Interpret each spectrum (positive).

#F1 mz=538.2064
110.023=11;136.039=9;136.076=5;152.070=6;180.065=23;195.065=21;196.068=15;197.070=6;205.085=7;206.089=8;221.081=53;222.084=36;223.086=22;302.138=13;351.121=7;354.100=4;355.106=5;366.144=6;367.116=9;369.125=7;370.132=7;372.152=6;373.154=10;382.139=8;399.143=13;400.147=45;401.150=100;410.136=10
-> Tentative composition C29H32NO9+. A better scan would help confirm this. Retention 9.0 min.

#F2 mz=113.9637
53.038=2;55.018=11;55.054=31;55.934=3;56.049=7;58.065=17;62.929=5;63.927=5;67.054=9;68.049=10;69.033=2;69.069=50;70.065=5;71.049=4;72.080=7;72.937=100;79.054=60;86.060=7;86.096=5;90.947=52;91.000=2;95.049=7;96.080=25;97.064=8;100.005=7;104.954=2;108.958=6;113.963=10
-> Unknown. Retention 9.0 min.

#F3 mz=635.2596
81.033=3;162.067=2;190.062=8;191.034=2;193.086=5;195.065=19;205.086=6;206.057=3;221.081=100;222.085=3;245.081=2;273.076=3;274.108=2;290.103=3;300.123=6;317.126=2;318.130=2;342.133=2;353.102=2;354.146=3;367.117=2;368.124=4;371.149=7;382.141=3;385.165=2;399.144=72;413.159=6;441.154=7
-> Tentative composition C34H39N2O10+. Retention 9.0 min.
Possible structures for C34H38N2O10 [M+H]+ (probability): Piplartine-dimer A, COc1cc(C2C(C(=O)N3CCC=CC3=O)C(c3cc(OC)c(OC)c(OC)c3)C2C(=O)N2CCC=CC2=O)cc(OC)c1OC 14% | other 86%
Fragment ions: 193.086: C11H13O3+ | 195.065: C10H11O4+ | 205.086: C12H13O3+ | 221.081: C12H13O4+ | 371.149: C21H23O6+ | 399.144: C22H23O7+ | 413.159: C23H25O7+ | 441.154: C24H25O8+

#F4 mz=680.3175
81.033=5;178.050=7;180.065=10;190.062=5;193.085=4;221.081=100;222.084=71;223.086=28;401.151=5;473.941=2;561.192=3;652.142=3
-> Tentative composition C36H46N3O10+. Retention 9.1 min.
Fragment ions: 81.033: C5H5O+ | 178.050: C9H8NO3+ | 180.065: C9H10NO3+ | 221.081: C12H13O4+

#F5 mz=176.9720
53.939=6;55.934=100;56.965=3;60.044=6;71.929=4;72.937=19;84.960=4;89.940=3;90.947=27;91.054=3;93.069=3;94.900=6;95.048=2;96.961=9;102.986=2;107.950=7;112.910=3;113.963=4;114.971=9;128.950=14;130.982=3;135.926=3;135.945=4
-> Likely inorganic or metal-containing ion. Retention 9.1 min.

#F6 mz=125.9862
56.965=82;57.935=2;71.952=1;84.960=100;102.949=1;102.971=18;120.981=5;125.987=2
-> Probably not a sample metabolite as such: calcium adduct ion, CaC3H4NO2+. Retention 9.1 min.

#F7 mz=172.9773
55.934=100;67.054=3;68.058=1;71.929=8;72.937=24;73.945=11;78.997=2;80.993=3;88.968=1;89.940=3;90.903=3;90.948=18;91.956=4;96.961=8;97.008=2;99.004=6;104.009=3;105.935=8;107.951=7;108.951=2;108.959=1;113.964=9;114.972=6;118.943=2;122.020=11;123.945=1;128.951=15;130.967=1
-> Likely inorganic or metal-containing ion. Retention 9.1 min.

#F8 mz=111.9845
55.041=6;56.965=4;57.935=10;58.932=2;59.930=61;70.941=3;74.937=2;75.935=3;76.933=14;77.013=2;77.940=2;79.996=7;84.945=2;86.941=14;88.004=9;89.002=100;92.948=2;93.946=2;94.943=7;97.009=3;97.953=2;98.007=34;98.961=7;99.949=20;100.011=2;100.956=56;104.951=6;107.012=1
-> Likely inorganic or metal-containing ion. Retention 9.1 min.

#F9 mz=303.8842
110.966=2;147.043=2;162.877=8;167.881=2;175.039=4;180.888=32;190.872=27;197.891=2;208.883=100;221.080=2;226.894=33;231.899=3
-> Likely inorganic or metal-containing ion. Retention 9.1 min.

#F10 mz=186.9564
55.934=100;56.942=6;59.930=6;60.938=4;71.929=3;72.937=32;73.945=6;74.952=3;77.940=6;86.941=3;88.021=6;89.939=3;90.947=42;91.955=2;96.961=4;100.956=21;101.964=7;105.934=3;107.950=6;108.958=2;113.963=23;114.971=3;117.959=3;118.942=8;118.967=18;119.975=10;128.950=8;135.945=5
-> Likely inorganic or metal-containing ion. Retention 9.1 min.

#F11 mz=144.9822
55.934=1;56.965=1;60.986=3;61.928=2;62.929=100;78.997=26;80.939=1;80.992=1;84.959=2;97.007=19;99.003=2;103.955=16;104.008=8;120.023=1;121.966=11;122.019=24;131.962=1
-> Likely inorganic or metal-containing ion. Retention 9.1 min.

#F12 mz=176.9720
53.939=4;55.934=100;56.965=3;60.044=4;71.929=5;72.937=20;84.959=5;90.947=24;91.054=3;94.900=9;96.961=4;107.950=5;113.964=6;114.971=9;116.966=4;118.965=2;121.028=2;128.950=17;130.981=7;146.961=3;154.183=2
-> Likely inorganic or metal-containing ion. Retention 9.1 min.

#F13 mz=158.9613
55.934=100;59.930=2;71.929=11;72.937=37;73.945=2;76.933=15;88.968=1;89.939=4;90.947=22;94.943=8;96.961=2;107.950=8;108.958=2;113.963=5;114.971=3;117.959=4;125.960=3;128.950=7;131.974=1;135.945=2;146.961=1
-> Likely inorganic or metal-containing ion. Retention 9.1 min.

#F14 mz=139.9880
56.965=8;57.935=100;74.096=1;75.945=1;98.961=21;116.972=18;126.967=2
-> Likely inorganic or metal-containing ion. Retention 9.1 min.

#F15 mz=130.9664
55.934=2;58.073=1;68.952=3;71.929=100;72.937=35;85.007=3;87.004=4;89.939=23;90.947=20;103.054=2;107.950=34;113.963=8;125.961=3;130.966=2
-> Likely inorganic or metal-containing ion. Retention 9.1 min.

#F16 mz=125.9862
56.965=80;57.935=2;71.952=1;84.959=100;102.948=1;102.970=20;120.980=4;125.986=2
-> Probably not a sample metabolite as such: calcium adduct ion, CaC3H4NO2+. Retention 9.1 min.

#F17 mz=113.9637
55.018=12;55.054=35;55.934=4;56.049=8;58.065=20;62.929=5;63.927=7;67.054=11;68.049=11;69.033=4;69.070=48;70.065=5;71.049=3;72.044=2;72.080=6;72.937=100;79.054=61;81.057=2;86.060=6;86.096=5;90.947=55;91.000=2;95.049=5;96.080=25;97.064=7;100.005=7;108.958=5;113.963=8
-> Unassigned. Retention 9.1 min.

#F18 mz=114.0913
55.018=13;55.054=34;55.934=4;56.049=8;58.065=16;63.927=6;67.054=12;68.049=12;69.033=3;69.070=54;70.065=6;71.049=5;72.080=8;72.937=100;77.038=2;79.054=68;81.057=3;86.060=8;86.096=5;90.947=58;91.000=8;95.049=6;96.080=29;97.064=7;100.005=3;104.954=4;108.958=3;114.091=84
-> C6H12NO+; most likely C6H11NO as [M+H]+. No structure assigned. Retention 9.1 min.
Possible structures (probability): Caprolactam, OC1=NCCCCC1 as [M+H]+ 12% | Aminocaproic acid, NCCCCCC(=O)O as [M+H-H2O]+ 4% | Leucine, CC(C)CC(N)C(=O)O as [M+H-H2O]+ 4% | 3-iminohexan-2-one, CCCC(=N)C(C)=O as [M+H]+ 3% | other 77%
Fragment ions: 55.018: C3H3O+ (loss of C3H9N) | 55.054: C4H7+ (loss of C2H5NO) | 56.049: C3H6N+ (loss of C3H6O) | 58.065: C3H8N+ (loss of C3H4O) | 67.054: C5H7+ (loss of CH5NO) | 68.049: C4H6N+ (loss of C2H6O) | 69.070: C5H9+ (loss of CH3NO) | 70.065: C4H8N+ (loss of C2H4O) | 71.049: C4H7O+ (loss of C2H5N) | 72.080: C4H10N+ (loss of C2H2O) | 79.054: C6H7+ (loss of H2O + NH3) | 86.060: C4H8NO+ (loss of C2H4) | 86.096: C5H12N+ (loss of CO) | 96.080: C6H10N+ (loss of H2O) | 97.064: C6H9O+ (loss of NH3) | 114.091: C6H12NO+ precursor

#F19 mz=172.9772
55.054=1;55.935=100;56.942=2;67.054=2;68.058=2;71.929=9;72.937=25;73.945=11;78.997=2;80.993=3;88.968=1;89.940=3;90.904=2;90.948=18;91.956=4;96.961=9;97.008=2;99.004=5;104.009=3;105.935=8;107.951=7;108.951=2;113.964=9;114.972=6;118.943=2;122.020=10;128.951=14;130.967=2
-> Likely inorganic or metal-containing ion. Retention 9.1 min.

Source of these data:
Organism or sample type: Piper fimbriulatum
Method: Orbitrap ID-X, LC-MS/MS
Study: MZmine-GNPS FBMN-IIMN Workshop Prague 2021 Raw and Processeed Data
